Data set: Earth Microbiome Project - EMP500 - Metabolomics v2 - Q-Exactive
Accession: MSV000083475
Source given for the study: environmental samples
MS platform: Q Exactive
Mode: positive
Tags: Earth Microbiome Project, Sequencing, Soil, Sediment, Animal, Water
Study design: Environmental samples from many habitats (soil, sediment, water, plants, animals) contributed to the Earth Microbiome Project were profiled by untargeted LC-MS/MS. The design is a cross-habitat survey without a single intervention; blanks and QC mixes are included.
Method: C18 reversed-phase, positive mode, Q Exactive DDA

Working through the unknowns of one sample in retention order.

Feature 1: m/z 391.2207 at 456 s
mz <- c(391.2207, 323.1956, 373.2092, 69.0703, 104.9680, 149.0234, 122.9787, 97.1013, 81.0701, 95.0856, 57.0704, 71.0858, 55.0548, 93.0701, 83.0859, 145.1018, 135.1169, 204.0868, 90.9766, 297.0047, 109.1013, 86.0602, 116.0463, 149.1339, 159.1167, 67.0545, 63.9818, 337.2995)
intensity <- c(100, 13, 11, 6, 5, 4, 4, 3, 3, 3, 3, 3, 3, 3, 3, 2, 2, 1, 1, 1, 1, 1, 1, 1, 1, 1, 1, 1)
Precursor loses H2O to 373.2092. Small ions: 159.1167 C12H15+, 135.1169 C10H15+, 109.1013 C8H13+, 97.1013 C7H13+, 95.0856 C7H11+, 93.0701 C7H9+, 86.0602 C4H8NO+, 83.0859 C6H11+, 81.0701 C6H9+, 71.0858 C5H11+, 69.0703 C5H9+, 67.0545 C5H7+.

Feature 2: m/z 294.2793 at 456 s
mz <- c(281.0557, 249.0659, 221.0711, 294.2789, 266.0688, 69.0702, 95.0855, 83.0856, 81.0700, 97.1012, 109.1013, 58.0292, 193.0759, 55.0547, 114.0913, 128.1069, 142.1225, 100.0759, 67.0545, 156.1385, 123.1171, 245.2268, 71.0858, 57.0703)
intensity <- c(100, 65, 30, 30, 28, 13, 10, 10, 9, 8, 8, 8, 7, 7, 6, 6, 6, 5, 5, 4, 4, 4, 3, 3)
Ion formula probably C19H36NO+. This scan alone may not settle the call. Some main peaks are unassigned, so the spectrum may be mixed.

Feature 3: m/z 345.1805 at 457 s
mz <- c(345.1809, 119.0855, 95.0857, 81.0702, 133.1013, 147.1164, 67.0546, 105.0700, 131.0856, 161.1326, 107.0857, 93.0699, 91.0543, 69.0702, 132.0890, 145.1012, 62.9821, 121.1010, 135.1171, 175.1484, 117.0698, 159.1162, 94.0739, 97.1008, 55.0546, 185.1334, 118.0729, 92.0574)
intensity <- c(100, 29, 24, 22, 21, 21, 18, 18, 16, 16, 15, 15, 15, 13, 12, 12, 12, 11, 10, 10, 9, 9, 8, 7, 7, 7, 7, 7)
Small ions: 161.1326 C12H17+, 145.1012 C11H13+, 135.1171 C10H15+, 133.1013 C10H13+, 131.0856 C10H11+, 121.1010 C9H13+, 119.0855 C9H11+, 117.0698 C9H9+, 107.0857 C8H11+, 105.0700 C8H9+, 97.1008 C7H13+, 95.0857 C7H11+, 93.0699 C7H9+, 91.0543 C7H7+, 81.0702 C6H9+, 69.0702 C5H9+, 67.0546 C5H7+, 55.0546 C4H7+. Commonly read as 91.0543 (benzyl or tropylium), though other structures fit. Candidate ion formulas, none certain: C19H25N2O4+ 0.23.

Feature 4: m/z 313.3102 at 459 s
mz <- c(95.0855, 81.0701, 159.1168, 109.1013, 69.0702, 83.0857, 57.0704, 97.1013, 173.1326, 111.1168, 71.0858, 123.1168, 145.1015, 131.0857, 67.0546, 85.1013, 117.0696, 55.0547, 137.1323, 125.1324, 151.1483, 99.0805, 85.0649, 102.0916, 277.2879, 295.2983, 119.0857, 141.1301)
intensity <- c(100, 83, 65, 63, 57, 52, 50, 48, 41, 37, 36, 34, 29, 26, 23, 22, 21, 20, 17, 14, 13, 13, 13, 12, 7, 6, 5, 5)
Ion C20H41O2+, likely [M+H]+ of C20H40O2; structure open.
Peaks: 55.0547 C4H7+ | 57.0704 C4H9+ | 67.0546 C5H7+ | 69.0702 C5H9+ | 71.0858 C5H11+ | 81.0701 C6H9+ | 83.0857 C6H11+ | 85.0649 C5H9O+ | 85.1013 C6H13+ | 95.0855 C7H11+ | 97.1013 C7H13+ | 99.0805 C6H11O+ | 109.1013 C8H13+ | 111.1168 C8H15+ | 123.1168 C9H15+ (loss of C11H26O2) | 125.1324 C9H17+ (loss of C11H24O2) | 137.1323 C10H17+ (loss of C10H24O2) | 151.1483 C11H19+ (loss of C9H22O2)
Ranked candidates for C20H40O2 [M+H]+: eicosanoate, CCCCCCCCCCCCCCCCCCCC(=O)O: 0.11 | [3-methyl-3-(4,8,12-trimethyltridecyl)oxiran-2-yl]methanol, CC(C)CCCC(C)CCCC(C)CCCC1(C)OC1CO: 0.06 | 3,7,11,15-tetramethylhexadec-2-ene-1,2-diol, CC(CCCC(C)CCCC(C)CCCC(C)C)=C(O)CO: 0.04 | 1-hydroxyicosan-3-one, CCCCCCCCCCCCCCCCCC(=O)CCO: 0.03 | something else: 0.76

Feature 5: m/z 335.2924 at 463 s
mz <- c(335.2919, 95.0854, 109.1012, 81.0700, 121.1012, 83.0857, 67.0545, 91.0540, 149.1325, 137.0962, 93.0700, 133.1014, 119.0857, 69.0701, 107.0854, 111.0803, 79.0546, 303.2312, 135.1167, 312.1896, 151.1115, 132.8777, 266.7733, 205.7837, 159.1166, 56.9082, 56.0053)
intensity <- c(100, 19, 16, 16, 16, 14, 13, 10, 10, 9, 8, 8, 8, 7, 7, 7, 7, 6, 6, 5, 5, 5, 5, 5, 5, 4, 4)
Ion C20H40NaO2+, likely [M+Na]+ of C20H40O2; structure open. Another ion of the same compound would help confirm this.
Peaks: 67.0545 C5H7+ | 69.0701 C5H9+ | 79.0546 C6H7+ | 81.0700 C6H9+ | 83.0857 C6H11+ | 93.0700 C7H9+ | 95.0854 C7H11+ | 107.0854 C8H11+ | 109.1012 C8H13+ | 111.0803 C7H11O+ | 121.1012 C9H13+ | 135.1167 C10H15+ | 149.1325 C11H17+ (loss of C9H23NaO2) | 335.2919 C20H40NaO2+ precursor

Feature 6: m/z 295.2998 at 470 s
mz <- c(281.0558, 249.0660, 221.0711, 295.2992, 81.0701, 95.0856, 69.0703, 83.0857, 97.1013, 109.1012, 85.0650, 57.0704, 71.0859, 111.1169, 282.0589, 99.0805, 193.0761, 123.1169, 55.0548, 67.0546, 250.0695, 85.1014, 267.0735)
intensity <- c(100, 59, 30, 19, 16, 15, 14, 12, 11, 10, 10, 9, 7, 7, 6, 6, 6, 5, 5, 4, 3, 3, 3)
Ion formula probably C20H39O+. The call may need more than this one scan. Some main peaks are unassigned, so the spectrum may be mixed.

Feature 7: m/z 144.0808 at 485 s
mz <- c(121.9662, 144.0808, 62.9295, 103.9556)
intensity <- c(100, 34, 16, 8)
Likely inorganic or metal-containing ion.

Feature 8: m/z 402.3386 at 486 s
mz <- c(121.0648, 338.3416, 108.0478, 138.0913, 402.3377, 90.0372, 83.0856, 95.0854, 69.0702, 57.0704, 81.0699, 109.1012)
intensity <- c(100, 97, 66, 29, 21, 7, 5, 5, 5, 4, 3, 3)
Small ions: 138.0913 C8H12NO+, 121.0648 C8H9O+, 95.0854 C7H11+, 83.0856 C6H11+.

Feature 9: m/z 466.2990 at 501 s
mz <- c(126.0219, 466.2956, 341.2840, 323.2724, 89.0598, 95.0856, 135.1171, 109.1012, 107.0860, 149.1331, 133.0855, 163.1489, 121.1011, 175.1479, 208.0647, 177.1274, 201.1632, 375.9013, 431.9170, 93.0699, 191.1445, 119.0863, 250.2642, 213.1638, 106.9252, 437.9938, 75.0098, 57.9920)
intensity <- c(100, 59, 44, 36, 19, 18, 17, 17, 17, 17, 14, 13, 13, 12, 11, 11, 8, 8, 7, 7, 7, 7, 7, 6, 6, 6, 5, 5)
Small ions: 135.1171 C10H15+, 133.0855 C6H13O3+, 121.1011 C9H13+, 109.1012 C8H13+, 107.0860 C8H11+, 95.0856 C7H11+, 93.0699 C7H9+, 89.0598 C4H9O2+. Commonly read as 89.0598 (polyethylene glycol unit), though other structures fit.

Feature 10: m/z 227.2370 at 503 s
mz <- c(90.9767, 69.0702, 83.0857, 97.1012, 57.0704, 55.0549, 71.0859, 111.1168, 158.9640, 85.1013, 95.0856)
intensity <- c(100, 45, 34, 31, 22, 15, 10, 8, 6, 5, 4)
Ion formula C15H31O+; adduct and structure open.
Peaks: 55.0549 C4H7+ (loss of C11H24O) | 57.0704 C4H9+ (loss of C11H22O) | 69.0702 C5H9+ (loss of C10H22O) | 71.0859 C5H11+ (loss of C10H20O) | 83.0857 C6H11+ (loss of C9H20O) | 85.1013 C6H13+ (loss of C9H18O) | 97.1012 C7H13+ (loss of C8H18O) | 111.1168 C8H15+ (loss of C7H16O)

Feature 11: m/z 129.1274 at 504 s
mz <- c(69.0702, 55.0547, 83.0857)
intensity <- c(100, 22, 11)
Ion C8H17O+, likely [M+H]+ of C8H16O; structure open.
Peaks: 55.0547 C4H7+ (loss of C4H10O) | 69.0702 C5H9+ (loss of C3H8O) | 83.0857 C6H11+ (loss of C2H6O)

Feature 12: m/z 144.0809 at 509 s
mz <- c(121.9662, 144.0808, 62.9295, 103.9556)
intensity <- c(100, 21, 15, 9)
Likely inorganic or metal-containing ion.

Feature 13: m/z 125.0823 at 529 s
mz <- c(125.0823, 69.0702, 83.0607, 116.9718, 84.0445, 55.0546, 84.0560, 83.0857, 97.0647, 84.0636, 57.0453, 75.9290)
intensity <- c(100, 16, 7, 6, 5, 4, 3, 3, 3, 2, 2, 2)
Small ions: 97.0647 C6H9O+, 84.0560 C3H6N3+, 84.0445 C4H6NO+, 83.0857 C6H11+, 83.0607 C4H7N2+, 69.0702 C5H9+, 55.0546 C4H7+. Commonly read as 84.0445 (glutamate or glutamine fragment), though other structures fit.

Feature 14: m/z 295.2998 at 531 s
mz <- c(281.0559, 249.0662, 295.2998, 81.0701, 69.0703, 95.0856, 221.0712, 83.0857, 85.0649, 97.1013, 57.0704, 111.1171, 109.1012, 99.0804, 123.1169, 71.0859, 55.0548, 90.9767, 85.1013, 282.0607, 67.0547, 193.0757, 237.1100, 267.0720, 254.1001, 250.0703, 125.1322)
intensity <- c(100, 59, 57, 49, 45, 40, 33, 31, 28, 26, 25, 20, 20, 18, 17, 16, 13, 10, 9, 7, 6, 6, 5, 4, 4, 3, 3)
Ion formula probably C20H39O+. The call may need more than this one scan.
Peaks: 55.0548 C4H7+ | 57.0704 C4H9+ | 67.0547 C5H7+ | 69.0703 C5H9+ | 71.0859 C5H11+ | 81.0701 C6H9+ | 83.0857 C6H11+ | 85.0649 C5H9O+ | 85.1013 C6H13+ | 95.0856 C7H11+ | 97.1013 C7H13+ (loss of C13H26O) | 99.0804 C6H11O+ (loss of C14H28) | 109.1012 C8H13+ (loss of C12H26O) | 111.1171 C8H15+ (loss of C12H24O) | 123.1169 C9H15+ (loss of C11H24O) | 295.2998 C20H39O+ precursor

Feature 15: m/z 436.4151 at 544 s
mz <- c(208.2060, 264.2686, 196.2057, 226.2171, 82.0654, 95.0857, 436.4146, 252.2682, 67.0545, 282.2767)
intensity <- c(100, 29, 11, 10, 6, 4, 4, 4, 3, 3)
Ion formula C28H54NO2+; adduct and structure open. This scan alone may not settle the call.
Peaks: 82.0654 C5H8N+ | 196.2057 C13H26N+ | 208.2060 C14H26N+ | 226.2171 C14H28NO+ | 264.2686 C18H34N+ (loss of C10H20O2) | 436.4146 C28H54NO2+ precursor

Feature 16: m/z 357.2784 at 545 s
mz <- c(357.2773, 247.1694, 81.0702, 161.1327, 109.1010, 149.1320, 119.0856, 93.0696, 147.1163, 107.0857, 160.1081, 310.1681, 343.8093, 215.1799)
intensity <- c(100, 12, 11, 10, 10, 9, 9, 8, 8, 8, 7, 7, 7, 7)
Ion formula probably C24H37O2+.
Peaks: 81.0702 C6H9+ | 93.0696 C7H9+ | 107.0857 C8H11+ | 109.1010 C8H13+ | 119.0856 C9H11+ | 147.1163 C11H15+ | 149.1320 C11H17+ | 161.1327 C12H17+ (loss of C12H20O2) | 215.1799 C16H23+ (loss of C8H14O2) | 247.1694 C16H23O2+ (loss of C8H14) | 357.2773 C24H37O2+ precursor

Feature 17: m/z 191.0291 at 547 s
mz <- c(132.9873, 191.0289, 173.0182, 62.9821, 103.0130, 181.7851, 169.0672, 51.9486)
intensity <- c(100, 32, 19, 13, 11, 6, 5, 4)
Likely inorganic or metal-containing ion.

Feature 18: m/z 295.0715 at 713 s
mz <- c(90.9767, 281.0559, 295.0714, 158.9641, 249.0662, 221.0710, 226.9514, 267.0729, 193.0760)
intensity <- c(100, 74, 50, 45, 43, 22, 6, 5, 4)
Precursor loses CH2O2 to 249.0662, C2H2O3 to 221.0710.

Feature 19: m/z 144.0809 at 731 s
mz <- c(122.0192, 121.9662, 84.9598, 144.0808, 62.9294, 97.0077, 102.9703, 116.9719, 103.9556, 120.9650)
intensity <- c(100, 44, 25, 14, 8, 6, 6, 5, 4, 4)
Ion formula probably C10H10N+. The call may need more than this one scan. Some main peaks are unassigned, so the spectrum may be mixed.

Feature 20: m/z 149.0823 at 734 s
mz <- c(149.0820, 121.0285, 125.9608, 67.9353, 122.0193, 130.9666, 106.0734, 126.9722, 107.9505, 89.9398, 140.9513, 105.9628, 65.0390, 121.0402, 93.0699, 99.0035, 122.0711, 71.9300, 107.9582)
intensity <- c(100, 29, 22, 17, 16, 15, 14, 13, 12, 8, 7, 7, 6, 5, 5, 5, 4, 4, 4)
Precursor loses HCN to 122.0711. Small ions: 122.0711 C6H8N3+, 93.0699 C7H9+.
